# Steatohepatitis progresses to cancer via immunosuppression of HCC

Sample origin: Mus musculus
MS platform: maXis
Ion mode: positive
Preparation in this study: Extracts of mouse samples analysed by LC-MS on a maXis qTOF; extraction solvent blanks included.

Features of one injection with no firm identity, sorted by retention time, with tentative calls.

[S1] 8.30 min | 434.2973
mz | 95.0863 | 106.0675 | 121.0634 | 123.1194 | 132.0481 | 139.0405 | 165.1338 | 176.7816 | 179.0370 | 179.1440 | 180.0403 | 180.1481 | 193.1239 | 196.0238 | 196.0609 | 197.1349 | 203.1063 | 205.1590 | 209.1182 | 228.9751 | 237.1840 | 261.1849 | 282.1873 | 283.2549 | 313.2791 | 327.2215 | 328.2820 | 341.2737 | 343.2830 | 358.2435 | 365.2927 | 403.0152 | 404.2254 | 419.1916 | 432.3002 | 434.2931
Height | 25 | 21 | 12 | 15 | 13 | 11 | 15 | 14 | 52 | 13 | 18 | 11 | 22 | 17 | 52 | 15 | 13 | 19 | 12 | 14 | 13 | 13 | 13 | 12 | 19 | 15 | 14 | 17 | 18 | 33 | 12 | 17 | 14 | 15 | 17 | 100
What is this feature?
Ion formula probably C22H44NO5S+. This scan alone may not settle the call.

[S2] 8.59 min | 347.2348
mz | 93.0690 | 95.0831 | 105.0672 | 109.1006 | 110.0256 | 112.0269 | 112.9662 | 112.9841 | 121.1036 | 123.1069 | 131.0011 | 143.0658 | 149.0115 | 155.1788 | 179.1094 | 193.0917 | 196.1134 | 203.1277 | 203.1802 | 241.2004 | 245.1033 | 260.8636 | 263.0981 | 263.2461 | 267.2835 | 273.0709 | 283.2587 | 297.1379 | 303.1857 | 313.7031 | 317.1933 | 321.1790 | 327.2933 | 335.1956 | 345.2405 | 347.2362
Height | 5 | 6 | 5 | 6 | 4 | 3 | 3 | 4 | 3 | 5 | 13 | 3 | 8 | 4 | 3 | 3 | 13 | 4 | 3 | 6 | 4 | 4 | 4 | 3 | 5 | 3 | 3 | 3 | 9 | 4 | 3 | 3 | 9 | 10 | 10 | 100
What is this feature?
By mass alone: 155.1788 C11H23+, 109.1006 C8H13+, 93.0690 C7H9+. No confident formula. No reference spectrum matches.

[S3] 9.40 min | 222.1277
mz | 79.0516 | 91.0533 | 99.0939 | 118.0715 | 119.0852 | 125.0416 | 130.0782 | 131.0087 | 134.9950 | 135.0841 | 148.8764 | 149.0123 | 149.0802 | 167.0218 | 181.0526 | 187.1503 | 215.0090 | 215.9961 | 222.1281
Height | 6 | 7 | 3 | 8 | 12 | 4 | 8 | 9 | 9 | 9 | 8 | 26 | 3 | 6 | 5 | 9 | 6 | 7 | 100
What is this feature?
By mass alone: 91.0533 C7H7+. No confident formula. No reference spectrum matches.

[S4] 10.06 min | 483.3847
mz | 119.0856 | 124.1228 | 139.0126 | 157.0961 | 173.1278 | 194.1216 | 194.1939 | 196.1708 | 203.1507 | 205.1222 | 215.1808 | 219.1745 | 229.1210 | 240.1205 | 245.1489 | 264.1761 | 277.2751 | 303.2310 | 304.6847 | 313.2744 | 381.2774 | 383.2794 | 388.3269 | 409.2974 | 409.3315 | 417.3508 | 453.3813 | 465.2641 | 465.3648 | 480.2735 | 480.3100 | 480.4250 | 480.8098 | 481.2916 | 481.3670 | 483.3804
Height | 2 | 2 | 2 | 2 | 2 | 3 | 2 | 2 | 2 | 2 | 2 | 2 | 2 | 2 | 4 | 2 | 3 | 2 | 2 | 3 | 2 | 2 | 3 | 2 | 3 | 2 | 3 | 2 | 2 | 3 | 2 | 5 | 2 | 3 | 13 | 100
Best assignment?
Fragment formulas: 417.3508 C31H45+, 381.2774 C26H37O2+, 313.2744 C19H37O3+, 219.1745 C15H23O+, 205.1222 C13H17O2+, 119.0856 C9H11+. Ion formula probably C32H51O3+.

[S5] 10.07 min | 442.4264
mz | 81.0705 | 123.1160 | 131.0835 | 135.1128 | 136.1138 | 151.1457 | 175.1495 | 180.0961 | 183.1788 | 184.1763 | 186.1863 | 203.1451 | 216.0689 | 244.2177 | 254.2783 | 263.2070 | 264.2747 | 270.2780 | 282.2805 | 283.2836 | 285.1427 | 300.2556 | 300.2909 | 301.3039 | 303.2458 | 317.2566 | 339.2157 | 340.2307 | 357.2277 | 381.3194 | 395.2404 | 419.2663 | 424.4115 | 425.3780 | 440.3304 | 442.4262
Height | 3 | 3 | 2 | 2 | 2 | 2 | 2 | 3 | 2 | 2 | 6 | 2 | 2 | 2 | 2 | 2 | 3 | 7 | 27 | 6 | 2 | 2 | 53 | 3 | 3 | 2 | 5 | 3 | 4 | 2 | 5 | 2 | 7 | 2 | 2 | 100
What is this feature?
Assigned ions: 424.4115 C27H54NO2+, 270.2780 C17H36NO+, 123.1160 C9H15+, 81.0705 C6H9+. Ion formula probably C27H56NO3+.

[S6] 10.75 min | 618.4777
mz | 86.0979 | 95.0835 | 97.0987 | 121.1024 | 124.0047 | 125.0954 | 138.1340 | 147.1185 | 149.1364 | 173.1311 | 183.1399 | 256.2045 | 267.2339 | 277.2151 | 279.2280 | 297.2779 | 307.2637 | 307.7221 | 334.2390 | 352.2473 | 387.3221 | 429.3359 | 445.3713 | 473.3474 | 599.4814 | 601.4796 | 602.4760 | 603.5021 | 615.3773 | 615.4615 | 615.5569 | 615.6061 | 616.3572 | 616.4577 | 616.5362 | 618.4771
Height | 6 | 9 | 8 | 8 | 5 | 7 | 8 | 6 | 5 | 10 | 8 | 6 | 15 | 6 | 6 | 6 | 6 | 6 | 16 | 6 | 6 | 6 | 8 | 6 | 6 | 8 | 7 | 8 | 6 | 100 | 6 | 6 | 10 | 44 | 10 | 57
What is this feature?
Ion formula probably C34H68NO6S+.

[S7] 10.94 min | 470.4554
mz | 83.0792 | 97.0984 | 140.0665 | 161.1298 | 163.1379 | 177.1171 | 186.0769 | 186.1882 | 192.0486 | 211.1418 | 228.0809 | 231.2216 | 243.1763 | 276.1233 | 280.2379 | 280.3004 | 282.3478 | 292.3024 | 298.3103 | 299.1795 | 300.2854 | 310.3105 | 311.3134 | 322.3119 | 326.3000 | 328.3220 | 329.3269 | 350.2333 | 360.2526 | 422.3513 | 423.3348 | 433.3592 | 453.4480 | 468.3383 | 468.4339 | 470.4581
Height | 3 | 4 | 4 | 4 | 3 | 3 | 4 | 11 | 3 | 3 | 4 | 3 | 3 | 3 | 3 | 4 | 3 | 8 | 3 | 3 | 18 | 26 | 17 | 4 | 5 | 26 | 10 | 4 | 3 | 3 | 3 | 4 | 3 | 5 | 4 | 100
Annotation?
Ion formula probably C29H60NO3+. This scan alone may not settle the call.

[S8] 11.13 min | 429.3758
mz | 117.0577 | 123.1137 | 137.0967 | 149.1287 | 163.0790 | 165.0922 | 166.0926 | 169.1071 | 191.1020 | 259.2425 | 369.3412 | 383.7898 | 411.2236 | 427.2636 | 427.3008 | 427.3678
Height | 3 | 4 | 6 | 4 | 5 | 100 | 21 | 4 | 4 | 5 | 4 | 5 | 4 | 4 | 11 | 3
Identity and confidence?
Ion formula probably C29H49O2+. This scan alone may not settle the call.

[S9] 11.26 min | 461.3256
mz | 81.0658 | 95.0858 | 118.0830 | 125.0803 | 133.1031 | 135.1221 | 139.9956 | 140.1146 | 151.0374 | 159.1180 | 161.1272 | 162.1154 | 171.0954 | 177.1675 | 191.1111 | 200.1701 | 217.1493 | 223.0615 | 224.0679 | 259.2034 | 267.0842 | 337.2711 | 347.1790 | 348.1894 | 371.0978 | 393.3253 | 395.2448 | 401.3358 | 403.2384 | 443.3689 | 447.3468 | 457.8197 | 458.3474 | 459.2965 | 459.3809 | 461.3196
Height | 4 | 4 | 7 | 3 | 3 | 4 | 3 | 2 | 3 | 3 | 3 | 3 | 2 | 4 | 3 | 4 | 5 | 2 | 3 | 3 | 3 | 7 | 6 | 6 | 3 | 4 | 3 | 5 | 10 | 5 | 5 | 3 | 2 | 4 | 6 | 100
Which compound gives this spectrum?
Ion formula probably C26H46NaO5+. This ion alone may not settle the call.

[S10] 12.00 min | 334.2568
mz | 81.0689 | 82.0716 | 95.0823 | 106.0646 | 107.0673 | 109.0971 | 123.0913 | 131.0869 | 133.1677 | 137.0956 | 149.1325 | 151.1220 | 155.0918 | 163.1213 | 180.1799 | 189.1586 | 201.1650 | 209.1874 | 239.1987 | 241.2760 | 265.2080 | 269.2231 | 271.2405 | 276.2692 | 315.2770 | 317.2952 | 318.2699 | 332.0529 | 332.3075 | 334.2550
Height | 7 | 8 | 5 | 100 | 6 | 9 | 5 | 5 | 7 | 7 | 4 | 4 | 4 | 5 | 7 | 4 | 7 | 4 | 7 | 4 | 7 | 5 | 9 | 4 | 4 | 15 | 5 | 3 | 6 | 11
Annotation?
By mass alone: 106.0646 C7H8N+, 81.0689 C6H9+. No confident formula. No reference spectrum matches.

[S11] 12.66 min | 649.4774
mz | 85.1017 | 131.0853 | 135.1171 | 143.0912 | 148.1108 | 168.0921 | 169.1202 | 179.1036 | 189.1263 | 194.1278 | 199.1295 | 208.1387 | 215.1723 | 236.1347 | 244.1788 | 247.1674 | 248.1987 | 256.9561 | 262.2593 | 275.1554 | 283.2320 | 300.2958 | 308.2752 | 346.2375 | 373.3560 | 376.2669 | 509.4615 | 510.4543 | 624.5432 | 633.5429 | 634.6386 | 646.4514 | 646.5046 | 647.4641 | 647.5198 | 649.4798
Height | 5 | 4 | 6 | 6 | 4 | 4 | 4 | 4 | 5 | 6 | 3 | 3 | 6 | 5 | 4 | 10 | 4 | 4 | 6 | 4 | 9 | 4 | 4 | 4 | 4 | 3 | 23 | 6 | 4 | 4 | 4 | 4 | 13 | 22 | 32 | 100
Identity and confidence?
By mass alone: 148.1108 C10H14N+, 135.1171 C10H15+, 131.0853 C10H11+, 85.1017 C6H13+. No confident formula. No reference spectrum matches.

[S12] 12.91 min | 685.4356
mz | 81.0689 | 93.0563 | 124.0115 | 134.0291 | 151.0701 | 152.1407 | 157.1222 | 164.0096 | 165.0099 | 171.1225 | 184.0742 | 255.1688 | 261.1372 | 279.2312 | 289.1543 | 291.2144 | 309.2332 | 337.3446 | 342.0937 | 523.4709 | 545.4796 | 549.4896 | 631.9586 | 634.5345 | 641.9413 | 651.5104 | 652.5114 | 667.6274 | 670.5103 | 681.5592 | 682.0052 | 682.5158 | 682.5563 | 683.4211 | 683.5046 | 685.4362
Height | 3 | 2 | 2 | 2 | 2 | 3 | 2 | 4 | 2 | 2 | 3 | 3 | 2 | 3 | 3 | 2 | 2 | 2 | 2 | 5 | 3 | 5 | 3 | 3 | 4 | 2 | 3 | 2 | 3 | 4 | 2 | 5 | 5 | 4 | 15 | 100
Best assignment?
By mass alone: 157.1222 C9H17O2+, 81.0689 C6H9+. No confident formula. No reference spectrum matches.

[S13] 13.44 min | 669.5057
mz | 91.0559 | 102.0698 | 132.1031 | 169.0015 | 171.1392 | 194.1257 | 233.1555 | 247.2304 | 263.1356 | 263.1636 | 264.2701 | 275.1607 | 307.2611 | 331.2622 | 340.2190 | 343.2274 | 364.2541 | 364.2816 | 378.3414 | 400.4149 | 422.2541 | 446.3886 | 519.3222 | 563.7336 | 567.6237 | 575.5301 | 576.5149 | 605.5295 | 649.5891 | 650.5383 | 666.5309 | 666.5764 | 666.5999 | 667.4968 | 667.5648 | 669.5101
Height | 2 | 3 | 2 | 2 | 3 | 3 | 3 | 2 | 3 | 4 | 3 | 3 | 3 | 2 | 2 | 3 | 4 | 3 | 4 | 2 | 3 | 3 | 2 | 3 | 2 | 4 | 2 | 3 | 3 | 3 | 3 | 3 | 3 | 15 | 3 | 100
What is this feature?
Ion formula probably C42H69O6+. This scan alone may not settle the call.

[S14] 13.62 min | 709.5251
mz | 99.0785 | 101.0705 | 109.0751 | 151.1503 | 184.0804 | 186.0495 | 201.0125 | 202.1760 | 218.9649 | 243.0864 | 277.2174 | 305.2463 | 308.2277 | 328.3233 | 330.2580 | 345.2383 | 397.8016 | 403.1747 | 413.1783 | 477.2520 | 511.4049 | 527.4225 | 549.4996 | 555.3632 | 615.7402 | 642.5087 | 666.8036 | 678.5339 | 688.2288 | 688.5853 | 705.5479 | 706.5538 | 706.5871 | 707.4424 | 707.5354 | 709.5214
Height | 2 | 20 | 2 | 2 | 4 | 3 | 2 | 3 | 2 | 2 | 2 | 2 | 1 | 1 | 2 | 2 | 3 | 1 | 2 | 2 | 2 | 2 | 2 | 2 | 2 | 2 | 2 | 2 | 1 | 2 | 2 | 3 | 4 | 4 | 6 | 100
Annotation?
By mass alone: 109.0751 C6H9N2+, 101.0705 C4H9N2O+. No confident formula. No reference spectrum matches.

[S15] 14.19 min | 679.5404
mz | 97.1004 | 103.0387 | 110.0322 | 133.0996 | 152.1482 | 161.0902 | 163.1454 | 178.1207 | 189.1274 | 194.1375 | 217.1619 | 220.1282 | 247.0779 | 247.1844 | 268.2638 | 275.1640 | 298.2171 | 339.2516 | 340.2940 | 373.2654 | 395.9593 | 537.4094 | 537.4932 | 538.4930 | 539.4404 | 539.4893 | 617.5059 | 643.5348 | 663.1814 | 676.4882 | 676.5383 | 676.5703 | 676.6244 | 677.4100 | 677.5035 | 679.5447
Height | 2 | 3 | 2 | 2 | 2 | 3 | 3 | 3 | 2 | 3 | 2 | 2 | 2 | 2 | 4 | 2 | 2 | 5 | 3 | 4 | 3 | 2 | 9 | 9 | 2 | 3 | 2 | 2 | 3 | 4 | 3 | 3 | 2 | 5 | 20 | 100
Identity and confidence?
By mass alone: 103.0387 C4H7O3+, 97.1004 C7H13+. No confident formula. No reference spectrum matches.

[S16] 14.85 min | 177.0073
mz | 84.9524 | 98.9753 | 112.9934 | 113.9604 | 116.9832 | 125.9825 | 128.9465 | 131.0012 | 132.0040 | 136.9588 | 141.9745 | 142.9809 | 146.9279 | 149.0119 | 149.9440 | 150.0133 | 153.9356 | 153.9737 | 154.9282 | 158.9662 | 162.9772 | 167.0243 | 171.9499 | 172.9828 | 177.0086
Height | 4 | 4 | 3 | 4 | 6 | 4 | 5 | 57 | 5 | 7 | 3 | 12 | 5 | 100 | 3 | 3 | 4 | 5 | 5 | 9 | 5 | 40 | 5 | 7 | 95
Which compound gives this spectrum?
Reads as metal adduct ion.
